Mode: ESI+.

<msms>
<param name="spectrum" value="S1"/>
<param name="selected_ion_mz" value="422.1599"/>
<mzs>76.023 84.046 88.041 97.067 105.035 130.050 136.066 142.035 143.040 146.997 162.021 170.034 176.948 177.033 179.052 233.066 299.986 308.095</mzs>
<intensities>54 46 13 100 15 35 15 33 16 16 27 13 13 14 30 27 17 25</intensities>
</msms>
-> Ion C16H28N3O8S+, likely [M+H]+ of C16H27N3O8S; structure open. Class: Carboxylic acids and derivatives. It comes off at 1.2 min.
Chance of each structure for C16H27N3O8S [M+H]+: CCC(O)C(CC=O)SCC(NC(=O)CCC(N)C(=O)O)C(=O)NCC(=O)O (in silico) (0.12); not listed (0.88)
Peak assignments: 233.066: C9H13O7+; 176.948: C4HO6S+; 162.021: C5H8NO3S+; 142.035: C2H8NO6+; 130.050: C5H8NO3+; 88.041: C3H6NO2+; 84.046: C4H6NO+; 76.023: C2H6NS+

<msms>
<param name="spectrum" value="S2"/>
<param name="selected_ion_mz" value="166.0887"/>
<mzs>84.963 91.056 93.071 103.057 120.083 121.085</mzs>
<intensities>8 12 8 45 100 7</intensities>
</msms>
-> Losses from the precursor: CH2O2 to 120.083, C2H5NO2 to 91.056. Fragments with one fitting formula: 93.071 C7H9+. Ranked ion formulas (unconfirmed): C6H16NO2S+ (47% of fragment height). It comes off at 1.1 min.

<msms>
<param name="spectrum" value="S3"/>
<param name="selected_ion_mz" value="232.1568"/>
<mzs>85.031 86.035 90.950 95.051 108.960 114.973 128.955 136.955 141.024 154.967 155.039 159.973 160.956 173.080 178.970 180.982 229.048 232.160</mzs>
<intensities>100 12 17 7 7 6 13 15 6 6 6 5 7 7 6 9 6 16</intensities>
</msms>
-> Composition C11H22NO4+; not identified further. A better scan would help confirm this. Much of the strong signal is not assigned to this ion. It comes off at 1.6 min.

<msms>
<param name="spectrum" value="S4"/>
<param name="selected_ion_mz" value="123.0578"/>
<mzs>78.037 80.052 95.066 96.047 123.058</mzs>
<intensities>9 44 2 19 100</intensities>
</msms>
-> Losses from the precursor: HCN to 96.047, HNCO to 80.052, CH3NO to 78.037. It comes off at 1.6 min.

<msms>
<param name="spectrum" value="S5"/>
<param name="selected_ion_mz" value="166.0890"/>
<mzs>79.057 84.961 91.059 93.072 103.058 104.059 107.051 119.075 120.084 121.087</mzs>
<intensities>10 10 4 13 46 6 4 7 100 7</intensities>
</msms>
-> Losses from the precursor: CH2O2 to 120.084. Ranked ion formulas (unconfirmed): C6H16NO2S+ (46% of fragment height). It comes off at 1.1 min.

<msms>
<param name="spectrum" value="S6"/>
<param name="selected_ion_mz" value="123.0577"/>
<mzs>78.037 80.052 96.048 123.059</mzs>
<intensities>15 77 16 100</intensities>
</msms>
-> Ion formula probably C4H12O2P+. Possibly formed in the source. Much of the strong signal is not assigned to this ion. It comes off at 1.4 min.

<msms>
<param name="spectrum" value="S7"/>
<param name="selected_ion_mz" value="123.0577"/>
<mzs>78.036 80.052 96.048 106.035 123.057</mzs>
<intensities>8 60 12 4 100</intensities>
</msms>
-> Losses from the precursor: HCN to 96.048, HNCO to 80.052, CH3NO to 78.036. It comes off at 1.5 min.

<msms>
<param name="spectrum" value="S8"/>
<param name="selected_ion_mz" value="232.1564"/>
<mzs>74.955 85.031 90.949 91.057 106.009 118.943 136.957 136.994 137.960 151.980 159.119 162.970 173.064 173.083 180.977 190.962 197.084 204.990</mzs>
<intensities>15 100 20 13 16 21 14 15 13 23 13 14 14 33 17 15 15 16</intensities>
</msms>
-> Composition C11H22NO4+; not identified further. A better scan would help confirm this. Much of the strong signal is not assigned to this ion. It comes off at 1.4 min.

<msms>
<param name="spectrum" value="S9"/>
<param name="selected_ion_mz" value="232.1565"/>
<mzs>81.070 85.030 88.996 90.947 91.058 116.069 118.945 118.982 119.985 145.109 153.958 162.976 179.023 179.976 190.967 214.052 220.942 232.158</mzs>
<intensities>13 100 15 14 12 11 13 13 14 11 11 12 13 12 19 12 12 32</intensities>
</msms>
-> Composition C11H22NO4+; not identified further. A better scan would help confirm this. Much of the strong signal is not assigned to this ion. It comes off at 1.1 min.

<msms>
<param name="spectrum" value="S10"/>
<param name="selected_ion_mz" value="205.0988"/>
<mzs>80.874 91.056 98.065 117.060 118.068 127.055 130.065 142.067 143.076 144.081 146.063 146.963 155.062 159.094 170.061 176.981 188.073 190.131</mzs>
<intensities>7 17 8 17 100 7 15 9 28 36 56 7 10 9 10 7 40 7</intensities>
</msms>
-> Ion C11H13N2O2+, likely [M+H]+ of C11H12N2O2; structure open. Much of the strong signal is not assigned to this ion. It comes off at 1.3 min.

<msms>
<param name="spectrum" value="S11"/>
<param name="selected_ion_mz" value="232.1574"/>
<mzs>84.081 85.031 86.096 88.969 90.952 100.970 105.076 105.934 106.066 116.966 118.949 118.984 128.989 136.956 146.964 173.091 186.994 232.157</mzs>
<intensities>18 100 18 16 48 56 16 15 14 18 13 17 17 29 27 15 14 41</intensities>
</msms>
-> Fragments with one fitting formula: 86.096 C5H12N+, 84.081 C5H10N+. It comes off at 1.7 min.

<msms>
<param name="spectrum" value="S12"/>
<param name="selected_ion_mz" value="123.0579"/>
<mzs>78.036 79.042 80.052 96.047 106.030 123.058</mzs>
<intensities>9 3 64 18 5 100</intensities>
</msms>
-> Losses from the precursor: HCN to 96.047, HNCO to 80.052, CH3NO to 78.036. It comes off at 1.6 min.

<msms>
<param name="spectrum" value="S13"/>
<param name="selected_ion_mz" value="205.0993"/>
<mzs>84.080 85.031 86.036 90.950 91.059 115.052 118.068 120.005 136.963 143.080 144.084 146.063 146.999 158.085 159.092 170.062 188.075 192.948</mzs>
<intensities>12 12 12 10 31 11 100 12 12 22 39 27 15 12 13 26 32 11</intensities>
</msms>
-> Ion formula probably C11H13N2O2+. Much of the strong signal is not assigned to this ion. It comes off at 1.3 min.

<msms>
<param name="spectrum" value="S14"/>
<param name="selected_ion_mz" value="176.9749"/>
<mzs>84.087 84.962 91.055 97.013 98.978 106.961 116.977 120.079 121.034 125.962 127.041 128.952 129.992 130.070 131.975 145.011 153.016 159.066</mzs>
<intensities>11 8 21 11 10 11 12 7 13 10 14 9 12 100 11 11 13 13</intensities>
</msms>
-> No annotation. It comes off at 1.1 min.

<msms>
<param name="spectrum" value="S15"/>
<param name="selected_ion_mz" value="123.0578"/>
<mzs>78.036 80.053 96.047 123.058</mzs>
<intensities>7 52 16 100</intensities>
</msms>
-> Losses from the precursor: HCN to 96.047, HNCO to 80.053, CH3NO to 78.036. It comes off at 1.5 min.

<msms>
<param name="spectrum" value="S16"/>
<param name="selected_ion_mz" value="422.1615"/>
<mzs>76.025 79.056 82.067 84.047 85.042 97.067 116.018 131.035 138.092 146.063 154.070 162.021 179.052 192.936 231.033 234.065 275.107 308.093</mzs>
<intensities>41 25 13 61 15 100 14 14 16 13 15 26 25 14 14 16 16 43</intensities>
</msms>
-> Ion formula probably C16H28N3O8S+. A better scan would help confirm this. It comes off at 1.4 min.

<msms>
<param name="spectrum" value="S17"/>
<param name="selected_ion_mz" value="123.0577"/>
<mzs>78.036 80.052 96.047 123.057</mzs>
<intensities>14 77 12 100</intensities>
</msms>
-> Ion formula probably C4H12O2P+. Possibly formed in the source. Much of the strong signal is not assigned to this ion. It comes off at 1.5 min.

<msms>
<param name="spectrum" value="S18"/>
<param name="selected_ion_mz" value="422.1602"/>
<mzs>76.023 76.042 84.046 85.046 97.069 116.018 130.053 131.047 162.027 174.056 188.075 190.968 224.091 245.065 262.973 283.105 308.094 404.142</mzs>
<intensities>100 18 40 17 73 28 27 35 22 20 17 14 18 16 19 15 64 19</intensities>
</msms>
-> Ion C16H28N3O8S+, likely [M+H]+ of C16H27N3O8S; structure open. Class: Carboxylic acids and derivatives. It comes off at 1.4 min.
Chance of each structure for C16H27N3O8S [M+H]+: CCC(O)C(CC=O)SCC(NC(=O)CCC(N)C(=O)O)C(=O)NCC(=O)O (in silico) (0.12); not listed (0.88)
Peak assignments: 224.091: C11H14NO4+; 188.075: C8H14NO2S+; 174.056: C10H8NO2+; 84.046: C4H6NO+

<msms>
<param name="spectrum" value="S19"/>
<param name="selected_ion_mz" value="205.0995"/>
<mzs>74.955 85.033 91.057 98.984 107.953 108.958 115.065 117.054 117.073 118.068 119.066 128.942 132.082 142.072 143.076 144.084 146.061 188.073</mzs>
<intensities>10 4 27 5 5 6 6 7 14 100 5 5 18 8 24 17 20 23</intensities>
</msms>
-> Composition C11H13N2O2+; not identified further. A better scan would help confirm this. Much of the strong signal is not assigned to this ion. It comes off at 1.3 min.

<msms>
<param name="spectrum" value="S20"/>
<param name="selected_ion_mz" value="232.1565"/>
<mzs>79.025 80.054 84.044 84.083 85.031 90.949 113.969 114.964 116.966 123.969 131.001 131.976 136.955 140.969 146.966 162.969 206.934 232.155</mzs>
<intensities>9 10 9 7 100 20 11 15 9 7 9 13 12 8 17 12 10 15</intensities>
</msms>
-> Composition C11H22NO4+; not identified further. A better scan would help confirm this. Much of the strong signal is not assigned to this ion. It comes off at 1.5 min.

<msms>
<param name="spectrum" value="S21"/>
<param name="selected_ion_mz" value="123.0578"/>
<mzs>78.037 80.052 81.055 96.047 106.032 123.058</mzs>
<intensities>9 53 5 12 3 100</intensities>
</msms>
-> Losses from the precursor: HCN to 96.047, HNCO to 80.052, CH3NO to 78.037. It comes off at 1.5 min.

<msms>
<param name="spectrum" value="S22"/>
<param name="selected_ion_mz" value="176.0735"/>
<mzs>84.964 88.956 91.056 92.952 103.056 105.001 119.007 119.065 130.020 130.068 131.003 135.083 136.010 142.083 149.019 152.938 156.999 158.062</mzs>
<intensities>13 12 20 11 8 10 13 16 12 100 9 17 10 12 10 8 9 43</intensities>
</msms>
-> Losses from the precursor: H2O to 158.062, CH2O2 to 130.068. Ranked ion formulas (unconfirmed): C7H14NO2S+ (35% of fragment height). Top candidate: [M+H]+ of C7H13NO2S. Assuming C7H14NO2S+: main product ions: 158.062 C7H12NOS+, 130.068 C6H12NS+, 105.001 C3H5O2S+, 91.056 C4H11S+. It comes off at 1.7 min.

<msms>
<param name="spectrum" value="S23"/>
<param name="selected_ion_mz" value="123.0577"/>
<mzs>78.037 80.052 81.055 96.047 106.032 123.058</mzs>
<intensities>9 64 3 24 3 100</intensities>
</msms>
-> Ion formula probably C4H12O2P+. Possibly formed in the source. It comes off at 1.5 min.

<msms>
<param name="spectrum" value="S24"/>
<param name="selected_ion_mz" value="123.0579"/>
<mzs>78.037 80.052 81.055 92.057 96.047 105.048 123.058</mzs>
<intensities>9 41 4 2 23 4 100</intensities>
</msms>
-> Losses from the precursor: HCN to 96.047, HNCO to 80.052, CH3NO to 78.037. It comes off at 1.7 min.

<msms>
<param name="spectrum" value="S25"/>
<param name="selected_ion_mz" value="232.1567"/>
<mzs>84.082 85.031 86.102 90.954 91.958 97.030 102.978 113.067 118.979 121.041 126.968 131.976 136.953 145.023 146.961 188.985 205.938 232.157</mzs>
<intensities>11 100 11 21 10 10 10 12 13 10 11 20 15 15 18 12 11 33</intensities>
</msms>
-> Composition C11H22NO4+; not identified further. A better scan would help confirm this. Much of the strong signal is not assigned to this ion. It comes off at 1.3 min.

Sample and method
Organism or sample type: Mus musculus
MS platform: maXis
Sample: material: heart tissue; health: acute Trypanosoma cruzi infection (Chagas disease)
Study: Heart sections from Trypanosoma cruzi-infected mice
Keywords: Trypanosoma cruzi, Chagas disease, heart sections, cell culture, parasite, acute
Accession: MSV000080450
